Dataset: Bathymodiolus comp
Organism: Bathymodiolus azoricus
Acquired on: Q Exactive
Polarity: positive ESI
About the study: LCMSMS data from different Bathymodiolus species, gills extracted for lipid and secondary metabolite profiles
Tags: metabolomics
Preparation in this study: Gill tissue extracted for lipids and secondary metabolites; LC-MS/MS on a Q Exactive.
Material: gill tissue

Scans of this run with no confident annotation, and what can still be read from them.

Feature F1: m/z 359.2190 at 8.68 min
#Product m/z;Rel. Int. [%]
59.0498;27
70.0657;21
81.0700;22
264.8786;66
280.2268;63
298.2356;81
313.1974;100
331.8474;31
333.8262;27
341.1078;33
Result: Fragments with one fitting formula: 81.0700 C6H9+, 70.0657 C4H8N+, 59.0498 C3H7O+. Often a marker: 70.0657 (proline immonium); isomers are possible. Formula: undetermined. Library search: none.

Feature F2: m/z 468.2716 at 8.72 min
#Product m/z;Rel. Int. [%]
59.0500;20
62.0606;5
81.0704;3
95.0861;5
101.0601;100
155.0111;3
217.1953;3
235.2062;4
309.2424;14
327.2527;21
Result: Tentative composition C21H43NO8P+.
Peaks:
  327.2527 C19H35O4+
  309.2424 C19H33O3+
  101.0601 C5H9O2+
  95.0861 C7H11+
  62.0606 C2H8NO+
  59.0500 C3H7O+

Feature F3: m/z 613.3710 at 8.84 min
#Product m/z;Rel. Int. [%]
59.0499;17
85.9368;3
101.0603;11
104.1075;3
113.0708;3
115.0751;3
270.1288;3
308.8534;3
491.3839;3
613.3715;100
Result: Fragments with one fitting formula: 113.0708 C5H9N2O+, 104.1075 C5H14NO+, 101.0603 C5H9O2+, 59.0499 C3H7O+. Often a marker: 104.1075 (choline); isomers are possible. Formula: undetermined. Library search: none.

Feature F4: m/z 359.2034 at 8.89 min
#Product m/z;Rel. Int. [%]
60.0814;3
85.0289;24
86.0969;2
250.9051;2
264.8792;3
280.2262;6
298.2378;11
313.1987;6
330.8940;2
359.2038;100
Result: Losses from the precursor: CH2O2 to 313.1987. Fragments with one fitting formula: 86.0969 C5H12N+, 85.0289 C4H5O2+, 60.0814 C3H10N+. Often a marker: 85.0289 (the acylcarnitine marker); isomers are possible. Formula: undetermined. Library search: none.

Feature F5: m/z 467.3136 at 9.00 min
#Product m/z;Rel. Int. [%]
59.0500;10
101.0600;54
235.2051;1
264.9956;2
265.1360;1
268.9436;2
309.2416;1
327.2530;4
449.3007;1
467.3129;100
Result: Fragments with one fitting formula: 101.0600 C5H9O2+, 59.0500 C3H7O+. Formula: undetermined. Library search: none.

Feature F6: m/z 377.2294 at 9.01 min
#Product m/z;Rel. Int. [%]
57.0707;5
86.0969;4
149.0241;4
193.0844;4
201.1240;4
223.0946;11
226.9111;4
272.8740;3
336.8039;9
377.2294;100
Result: Fragments with one fitting formula: 86.0969 C5H12N+, 57.0707 C4H9+. Often a marker: 86.0969 (leucine or isoleucine immonium); isomers are possible. Formula: undetermined. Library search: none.

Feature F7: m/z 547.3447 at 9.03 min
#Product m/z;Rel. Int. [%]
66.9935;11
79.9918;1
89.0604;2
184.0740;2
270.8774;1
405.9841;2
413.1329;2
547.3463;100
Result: Ion formula C26H52NaO10+; adduct and structure open. This ion alone may not settle the call.

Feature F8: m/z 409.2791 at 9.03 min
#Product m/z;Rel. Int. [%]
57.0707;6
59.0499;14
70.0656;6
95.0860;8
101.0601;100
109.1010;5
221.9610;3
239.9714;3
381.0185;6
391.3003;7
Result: Ion formula C20H41O8+; adduct and structure open. A better scan would help confirm this.
Structure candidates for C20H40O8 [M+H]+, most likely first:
  0.09 CC(=O)OCC(C)OCC(C)OCC(C)OCC(C)OCC(C)OCC(C)O (in silico)
  0.06 CC(=O)OC(C)COC(C)COC(C)COC(C)COC(C)COC(C)CO (in silico)
  0.85 none of these
Peaks:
  109.1010 C8H13+
  101.0601 C5H9O2+
  95.0860 C7H11+
  59.0499 C3H7O+
  57.0707 C4H9+

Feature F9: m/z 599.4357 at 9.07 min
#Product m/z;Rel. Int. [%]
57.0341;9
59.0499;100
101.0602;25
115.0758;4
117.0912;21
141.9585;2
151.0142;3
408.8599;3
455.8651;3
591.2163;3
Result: Tentatively CC(O)COC(C)COC(C)COC(C)COC(C)COCC(C)OCC(C)OCC(C)OCC(C)OCC(C)O or a related isomer (C30H62O11, [M+H]+).
Structure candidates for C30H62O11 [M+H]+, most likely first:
  0.30 PPG (10), CC(O)COC(C)COC(C)COC(C)COC(C)COC(C)COC(C)COC(C)COC(C)COC(C)CO
  0.13 CC(O)COC(C)COC(C)COC(C)COC(C)COCC(C)OCC(C)OCC(C)OCC(C)OCC(C)O
  0.57 none of these
Peaks:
  117.0912 C6H13O2+
  101.0602 C5H9O2+
  59.0499 C3H7O+
  57.0341 C3H5O+

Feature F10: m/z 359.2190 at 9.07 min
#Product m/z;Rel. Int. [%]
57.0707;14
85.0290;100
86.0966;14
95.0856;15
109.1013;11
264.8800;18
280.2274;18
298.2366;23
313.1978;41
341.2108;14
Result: Fragments with one fitting formula: 109.1013 C8H13+, 95.0856 C7H11+, 86.0966 C5H12N+, 85.0290 C4H5O2+, 57.0707 C4H9+. Formula: undetermined. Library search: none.

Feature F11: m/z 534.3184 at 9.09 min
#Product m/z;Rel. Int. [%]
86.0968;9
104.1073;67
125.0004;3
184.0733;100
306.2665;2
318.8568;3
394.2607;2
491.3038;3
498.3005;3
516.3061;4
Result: Likely the lipid PC 18:2 (C26H48NO8P, [M+H]+).
Peaks:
  184.0733 C5H15NO4P+
  104.1073 C5H14NO+
  86.0968 C5H12N+

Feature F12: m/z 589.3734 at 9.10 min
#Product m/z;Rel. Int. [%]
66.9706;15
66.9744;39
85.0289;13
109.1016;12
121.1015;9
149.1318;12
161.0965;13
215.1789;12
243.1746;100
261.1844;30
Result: Tentative composition C34H53O8+.
Peaks:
  243.1746 C17H23O+
  161.0965 C11H13O+
  121.1015 C9H13+
  109.1016 C8H13+
  85.0289 C4H5O2+

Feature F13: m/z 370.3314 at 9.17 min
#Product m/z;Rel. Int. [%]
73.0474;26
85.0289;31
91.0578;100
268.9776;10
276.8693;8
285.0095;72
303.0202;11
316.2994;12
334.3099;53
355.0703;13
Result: Tentative composition C22H44NO3+. Much of the strong signal is not assigned to this ion.

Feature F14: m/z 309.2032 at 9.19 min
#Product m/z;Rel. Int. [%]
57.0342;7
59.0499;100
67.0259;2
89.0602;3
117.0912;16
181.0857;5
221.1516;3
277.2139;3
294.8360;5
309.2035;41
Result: Tentatively 2,2,4-Trimethyl-1,3-pentadienol diisobutyrate, CC(C)C(=O)OCC(C)(C)C(OC(=O)C(C)C)C(C)C (C16H30O4, [M+Na]+).
Structure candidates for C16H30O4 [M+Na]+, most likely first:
  0.52 2,2,4-Trimethyl-1,3-pentadienol diisobutyrate, CC(C)C(=O)OCC(C)(C)C(OC(=O)C(C)C)C(C)C
  0.48 none of these
Peaks:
  309.2035 C16H30NaO4+ (precursor)
  117.0912 C6H13O2+
  59.0499 C3H7O+
  57.0342 C3H5O+

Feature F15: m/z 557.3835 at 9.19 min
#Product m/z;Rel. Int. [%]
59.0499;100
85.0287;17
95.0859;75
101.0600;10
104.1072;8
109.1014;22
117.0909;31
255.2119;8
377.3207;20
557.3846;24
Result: Tentative composition C34H53O6+.
Peaks:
  557.3846 C34H53O6+ (precursor)
  377.3207 C28H41+
  255.2119 C19H27+
  117.0909 C6H13O2+
  109.1014 C8H13+
  101.0600 C5H9O2+
  95.0859 C7H11+
  85.0287 C4H5O2+
  59.0499 C3H7O+
